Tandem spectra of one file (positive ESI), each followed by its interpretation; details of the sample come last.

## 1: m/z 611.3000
89.060 56 C4H9O2+
99.044 45 C5H7O2+
107.049 59 C7H7O+
107.085 51 C8H11+
125.096 62 C8H13O+
211.095 35 C9H16NaO4+
223.076 37 C15H11O2+
279.137 39
423.196 36 C20H32NaO8+ (C9H16O4 lost)
611.302 100 C29H48NaO12+ (precursor)
Interpretation: Ion formula probably C29H48NaO12+. It comes off at 3.6 min.

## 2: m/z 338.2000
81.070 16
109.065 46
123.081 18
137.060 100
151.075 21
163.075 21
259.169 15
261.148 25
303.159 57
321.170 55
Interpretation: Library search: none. No formula scored well. By mass alone: 81.070 C6H9+. It comes off at 3.6 min.

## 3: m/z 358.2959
81.070 68 C6H9+
93.070 58 C7H9+
95.086 100 C7H11+
99.081 54 C6H11O+
107.086 64 C8H11+
109.101 54 C8H13+
123.080 86 C8H11O+
125.096 91 C8H13O+
149.060 57 C9H9O2+
183.102 60 C10H15O3+ (C10H25NO lost)
Interpretation: Ion formula probably C20H40NO4+. Confidence 0.56. It comes off at 3.6 min.

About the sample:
Sample origin: Homo sapiens
Acquired on: Q Exactive
Study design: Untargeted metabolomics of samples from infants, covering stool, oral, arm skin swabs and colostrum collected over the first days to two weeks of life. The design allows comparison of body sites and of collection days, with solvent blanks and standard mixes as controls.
Run details: method: C18 reverse phase, positive ESI, Q Exactive; material: arm skin swab; time: day 5; extract: ethanol-water (9:1)
